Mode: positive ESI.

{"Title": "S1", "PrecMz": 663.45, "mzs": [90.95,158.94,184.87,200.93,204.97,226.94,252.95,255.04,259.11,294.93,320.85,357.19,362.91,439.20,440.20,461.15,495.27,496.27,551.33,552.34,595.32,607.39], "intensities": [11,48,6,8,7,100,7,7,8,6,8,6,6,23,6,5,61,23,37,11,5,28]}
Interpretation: Ion formula C42H64O4P+; adduct and structure open. A better scan would help confirm this. Retention time: 10.2 min.

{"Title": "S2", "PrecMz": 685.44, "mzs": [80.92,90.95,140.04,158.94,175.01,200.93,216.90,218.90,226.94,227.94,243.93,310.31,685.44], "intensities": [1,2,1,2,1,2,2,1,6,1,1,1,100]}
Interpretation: Ion formula C42H63NaO4P+; adduct and structure open. Another ion of the same compound would help confirm this. Retention time: 10.2 min.

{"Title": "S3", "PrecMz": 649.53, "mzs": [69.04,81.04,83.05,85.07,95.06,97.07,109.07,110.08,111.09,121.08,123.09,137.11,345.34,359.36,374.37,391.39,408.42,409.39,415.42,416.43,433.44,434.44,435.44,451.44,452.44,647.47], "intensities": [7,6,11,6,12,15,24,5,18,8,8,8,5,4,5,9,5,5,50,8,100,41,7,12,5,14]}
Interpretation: Best ion formula, uncertain: C36H73O9+. A better scan would help confirm this. Retention time: 6.6 min.

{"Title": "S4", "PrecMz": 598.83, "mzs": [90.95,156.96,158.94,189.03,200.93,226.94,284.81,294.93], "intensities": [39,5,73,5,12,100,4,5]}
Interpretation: Likely inorganic or metal-containing ion. A better scan would help confirm this. Retention time: 10.2 min.

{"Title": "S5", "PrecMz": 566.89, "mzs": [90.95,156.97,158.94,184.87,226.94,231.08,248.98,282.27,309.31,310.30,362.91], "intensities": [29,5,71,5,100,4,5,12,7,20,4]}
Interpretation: Likely inorganic or metal-containing ion. A better scan would help confirm this. Retention time: 10.0 min.

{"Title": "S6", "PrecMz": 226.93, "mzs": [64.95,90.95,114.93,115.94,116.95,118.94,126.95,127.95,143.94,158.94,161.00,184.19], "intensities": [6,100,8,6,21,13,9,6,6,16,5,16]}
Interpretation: Likely inorganic or metal-containing ion. A better scan would help confirm this. Retention time: 10.6 min.

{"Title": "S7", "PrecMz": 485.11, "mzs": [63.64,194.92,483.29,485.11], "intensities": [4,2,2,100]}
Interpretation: Best ion formula, uncertain: C22H22NaO11+. A better scan would help confirm this. Retention time: 6.4 min.

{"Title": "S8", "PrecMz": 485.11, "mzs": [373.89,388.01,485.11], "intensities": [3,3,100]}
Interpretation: Best ion formula, uncertain: C22H22NaO11+. A better scan would help confirm this. Retention time: 6.4 min.

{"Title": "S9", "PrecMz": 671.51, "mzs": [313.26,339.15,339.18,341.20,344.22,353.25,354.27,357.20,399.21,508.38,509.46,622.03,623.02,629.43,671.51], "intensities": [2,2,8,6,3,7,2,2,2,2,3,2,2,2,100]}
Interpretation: Best ion formula, uncertain: C36H72NaO9+. Another ion of the same compound would help confirm this. Retention time: 6.6 min.

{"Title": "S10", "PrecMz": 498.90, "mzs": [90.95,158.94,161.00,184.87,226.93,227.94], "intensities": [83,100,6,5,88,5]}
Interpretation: Likely inorganic or metal-containing ion. A better scan would help confirm this. Retention time: 10.5 min.

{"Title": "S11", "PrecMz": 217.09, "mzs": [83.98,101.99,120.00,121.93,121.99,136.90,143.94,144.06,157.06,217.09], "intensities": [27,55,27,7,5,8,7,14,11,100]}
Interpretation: Best ion formula, uncertain: C13H13O3+. A better scan would help confirm this. Retention time: 0.3 min.

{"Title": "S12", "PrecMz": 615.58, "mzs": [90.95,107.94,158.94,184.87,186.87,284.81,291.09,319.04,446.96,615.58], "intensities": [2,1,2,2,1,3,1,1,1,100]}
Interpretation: Likely inorganic or metal-containing ion. A better scan would help confirm this. Retention time: 9.2 min.

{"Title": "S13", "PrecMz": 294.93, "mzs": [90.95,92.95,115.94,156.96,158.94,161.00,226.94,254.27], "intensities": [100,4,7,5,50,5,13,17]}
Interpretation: Likely inorganic or metal-containing ion. A better scan would help confirm this. Retention time: 10.4 min.

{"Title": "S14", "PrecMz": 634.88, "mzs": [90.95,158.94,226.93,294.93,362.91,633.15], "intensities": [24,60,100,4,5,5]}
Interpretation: Likely inorganic or metal-containing ion. A better scan would help confirm this. Retention time: 10.2 min.

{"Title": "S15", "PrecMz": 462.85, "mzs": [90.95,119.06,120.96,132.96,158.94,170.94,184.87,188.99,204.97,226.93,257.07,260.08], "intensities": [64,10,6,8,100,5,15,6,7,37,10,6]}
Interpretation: Likely inorganic or metal-containing ion. A better scan would help confirm this. Retention time: 9.9 min.

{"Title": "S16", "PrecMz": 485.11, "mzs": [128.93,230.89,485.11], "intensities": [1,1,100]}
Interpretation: Best ion formula, uncertain: C22H22NaO11+. A better scan would help confirm this. Retention time: 6.4 min.

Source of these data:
Source given for the study: Rivulariaceae
Instrument: maXis
Method: C18 reversed phase LC-MS/MS, maXis Q-TOF, ESI
Data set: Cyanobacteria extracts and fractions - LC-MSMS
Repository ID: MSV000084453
